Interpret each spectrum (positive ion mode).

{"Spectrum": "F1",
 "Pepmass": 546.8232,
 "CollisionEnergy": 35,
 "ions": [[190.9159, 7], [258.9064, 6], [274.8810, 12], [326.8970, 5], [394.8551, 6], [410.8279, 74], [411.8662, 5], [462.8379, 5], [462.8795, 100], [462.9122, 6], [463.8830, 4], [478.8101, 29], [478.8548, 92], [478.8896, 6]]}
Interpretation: Reads as inorganic or metal-containing ion.

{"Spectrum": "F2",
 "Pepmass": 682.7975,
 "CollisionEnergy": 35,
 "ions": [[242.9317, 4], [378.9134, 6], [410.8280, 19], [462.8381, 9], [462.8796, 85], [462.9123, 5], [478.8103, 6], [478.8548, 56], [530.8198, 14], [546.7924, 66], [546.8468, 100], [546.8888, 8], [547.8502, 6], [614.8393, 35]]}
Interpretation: Reads as inorganic or metal-containing ion.

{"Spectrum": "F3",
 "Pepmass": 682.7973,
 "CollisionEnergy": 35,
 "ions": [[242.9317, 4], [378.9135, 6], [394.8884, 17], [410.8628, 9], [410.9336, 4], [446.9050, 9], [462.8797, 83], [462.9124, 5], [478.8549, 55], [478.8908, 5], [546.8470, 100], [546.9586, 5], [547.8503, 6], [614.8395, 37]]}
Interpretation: Reads as inorganic or metal-containing ion.

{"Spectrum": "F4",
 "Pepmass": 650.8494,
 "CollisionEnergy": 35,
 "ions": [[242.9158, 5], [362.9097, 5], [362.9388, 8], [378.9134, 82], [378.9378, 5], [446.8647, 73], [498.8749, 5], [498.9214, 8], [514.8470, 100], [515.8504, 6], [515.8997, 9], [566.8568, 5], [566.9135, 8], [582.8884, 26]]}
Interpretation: Reads as inorganic or metal-containing ion.

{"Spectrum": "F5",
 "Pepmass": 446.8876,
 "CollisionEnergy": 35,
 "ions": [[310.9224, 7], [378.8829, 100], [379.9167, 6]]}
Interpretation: Reads as inorganic or metal-containing ion.

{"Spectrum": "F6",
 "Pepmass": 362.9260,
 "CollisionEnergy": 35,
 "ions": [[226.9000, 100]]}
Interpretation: Reads as inorganic or metal-containing ion. A better scan would help confirm this.

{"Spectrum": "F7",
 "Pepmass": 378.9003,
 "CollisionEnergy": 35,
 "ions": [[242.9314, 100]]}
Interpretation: Reads as inorganic or metal-containing ion.

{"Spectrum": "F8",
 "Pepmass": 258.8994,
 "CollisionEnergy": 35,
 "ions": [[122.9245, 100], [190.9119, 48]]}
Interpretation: Reads as inorganic or metal-containing ion.

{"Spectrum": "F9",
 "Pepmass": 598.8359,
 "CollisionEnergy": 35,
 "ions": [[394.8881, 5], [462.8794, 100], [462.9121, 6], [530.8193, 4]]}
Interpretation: Reads as inorganic or metal-containing ion.

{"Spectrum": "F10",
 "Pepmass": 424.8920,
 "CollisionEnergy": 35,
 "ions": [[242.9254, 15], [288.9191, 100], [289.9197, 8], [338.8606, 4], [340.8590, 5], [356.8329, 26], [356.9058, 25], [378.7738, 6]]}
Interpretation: Reads as inorganic or metal-containing ion.

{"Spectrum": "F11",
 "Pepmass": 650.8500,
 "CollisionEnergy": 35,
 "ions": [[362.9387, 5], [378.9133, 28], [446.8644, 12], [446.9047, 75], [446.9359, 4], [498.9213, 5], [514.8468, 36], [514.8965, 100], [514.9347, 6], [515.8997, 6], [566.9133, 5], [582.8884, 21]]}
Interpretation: Reads as inorganic or metal-containing ion.

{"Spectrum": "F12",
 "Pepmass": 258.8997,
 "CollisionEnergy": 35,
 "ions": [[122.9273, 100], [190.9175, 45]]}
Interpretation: Reads as inorganic or metal-containing ion.

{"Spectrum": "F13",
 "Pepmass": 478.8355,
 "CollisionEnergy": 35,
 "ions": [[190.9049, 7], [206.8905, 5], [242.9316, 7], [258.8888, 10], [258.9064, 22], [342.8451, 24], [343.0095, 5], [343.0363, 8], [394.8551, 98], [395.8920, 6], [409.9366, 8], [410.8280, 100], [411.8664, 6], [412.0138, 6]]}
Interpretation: Reads as inorganic or metal-containing ion.

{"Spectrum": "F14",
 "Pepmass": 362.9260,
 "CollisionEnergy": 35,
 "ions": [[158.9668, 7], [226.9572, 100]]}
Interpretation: Reads as inorganic or metal-containing ion.

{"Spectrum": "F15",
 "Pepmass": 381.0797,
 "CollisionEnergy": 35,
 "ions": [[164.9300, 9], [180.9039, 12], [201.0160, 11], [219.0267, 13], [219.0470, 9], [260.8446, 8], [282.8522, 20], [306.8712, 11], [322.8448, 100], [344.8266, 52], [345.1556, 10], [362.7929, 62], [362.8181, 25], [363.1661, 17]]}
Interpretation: Reads as inorganic or metal-containing ion.

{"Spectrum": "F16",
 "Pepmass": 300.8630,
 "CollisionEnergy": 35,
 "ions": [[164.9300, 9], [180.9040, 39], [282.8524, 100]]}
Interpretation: Reads as inorganic or metal-containing ion.

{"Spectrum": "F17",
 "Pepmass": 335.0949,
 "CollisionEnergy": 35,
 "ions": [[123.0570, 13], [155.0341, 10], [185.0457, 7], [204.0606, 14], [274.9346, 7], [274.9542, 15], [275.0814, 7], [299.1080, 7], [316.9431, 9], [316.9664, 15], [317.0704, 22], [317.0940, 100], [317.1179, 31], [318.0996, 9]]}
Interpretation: Best ion formula, uncertain: C11H20NaO10+. A better scan would help confirm this. Some main peaks are unassigned, so the spectrum may be mixed.

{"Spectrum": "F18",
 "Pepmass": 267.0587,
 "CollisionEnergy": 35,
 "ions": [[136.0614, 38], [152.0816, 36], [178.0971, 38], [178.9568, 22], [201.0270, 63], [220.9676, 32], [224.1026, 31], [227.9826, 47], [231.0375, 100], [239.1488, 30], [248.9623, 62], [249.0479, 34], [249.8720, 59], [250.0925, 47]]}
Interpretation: [M+Na]+ of C9H12N2O6; best candidate, uncertain: Pseudouridine, O=c1[nH]cc(C2OC(CO)C(O)C2O)c(=O)[nH]1. Some main peaks are unassigned, so the spectrum may be mixed.

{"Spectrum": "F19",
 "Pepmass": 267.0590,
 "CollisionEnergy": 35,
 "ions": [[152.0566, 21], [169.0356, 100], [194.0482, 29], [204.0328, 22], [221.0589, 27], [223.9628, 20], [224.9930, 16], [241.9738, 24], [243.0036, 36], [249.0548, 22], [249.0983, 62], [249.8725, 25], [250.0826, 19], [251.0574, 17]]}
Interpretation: Best ion formula, uncertain: C9H12N2NaO6+. A better scan would help confirm this. Some main peaks are unassigned, so the spectrum may be mixed.

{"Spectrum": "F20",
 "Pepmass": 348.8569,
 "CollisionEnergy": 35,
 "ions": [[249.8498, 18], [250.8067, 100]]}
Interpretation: Reads as inorganic or metal-containing ion.

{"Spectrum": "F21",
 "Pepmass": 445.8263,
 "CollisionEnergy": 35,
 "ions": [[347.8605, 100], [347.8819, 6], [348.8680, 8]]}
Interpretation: Reads as inorganic or metal-containing ion.

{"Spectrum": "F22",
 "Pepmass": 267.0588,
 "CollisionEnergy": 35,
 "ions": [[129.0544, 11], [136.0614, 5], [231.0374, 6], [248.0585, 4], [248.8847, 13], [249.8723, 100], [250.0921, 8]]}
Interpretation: Best ion formula, uncertain: C9H12N2NaO6+. A better scan would help confirm this. Some main peaks are unassigned, so the spectrum may be mixed.

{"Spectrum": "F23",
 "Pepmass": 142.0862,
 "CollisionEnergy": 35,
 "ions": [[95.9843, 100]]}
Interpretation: Best ion formula, uncertain: C7H12NO2+. Some main peaks are unassigned, so the spectrum may be mixed.

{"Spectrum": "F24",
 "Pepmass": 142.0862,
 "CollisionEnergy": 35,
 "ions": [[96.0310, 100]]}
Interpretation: Best ion formula, uncertain: C7H12NO2+. Some main peaks are unassigned, so the spectrum may be mixed.

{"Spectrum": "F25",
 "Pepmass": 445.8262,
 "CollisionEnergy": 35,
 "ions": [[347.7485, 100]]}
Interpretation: Reads as inorganic or metal-containing ion. A better scan would help confirm this.

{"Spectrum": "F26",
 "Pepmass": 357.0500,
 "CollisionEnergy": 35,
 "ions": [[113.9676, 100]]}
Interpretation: Reads as inorganic or metal-containing ion.

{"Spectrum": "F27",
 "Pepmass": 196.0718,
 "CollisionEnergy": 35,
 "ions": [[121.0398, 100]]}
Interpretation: Likely formula C8H9N3O3 ([M+H]+, ion C8H10N3O3+).
Candidates for C8H9N3O3 [M+H]+, with the chance of each: O=C(O)CNC(=O)C=Cc1cnc[nH]1 (in silico): 0.22; none of these: 0.78
Annotated peaks: 121.0398 = C6H5N2O+

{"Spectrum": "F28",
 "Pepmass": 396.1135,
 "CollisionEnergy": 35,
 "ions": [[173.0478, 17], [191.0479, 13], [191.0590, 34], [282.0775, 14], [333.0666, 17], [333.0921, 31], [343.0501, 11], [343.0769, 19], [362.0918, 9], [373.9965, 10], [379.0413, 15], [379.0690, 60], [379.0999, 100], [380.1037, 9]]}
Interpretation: Likely iron adduct ion: FeC17H28N2O3S+.

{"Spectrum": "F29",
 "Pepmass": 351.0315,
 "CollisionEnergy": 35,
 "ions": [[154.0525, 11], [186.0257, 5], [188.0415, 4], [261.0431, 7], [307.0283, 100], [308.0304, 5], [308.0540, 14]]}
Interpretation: Reads as metal adduct ion.
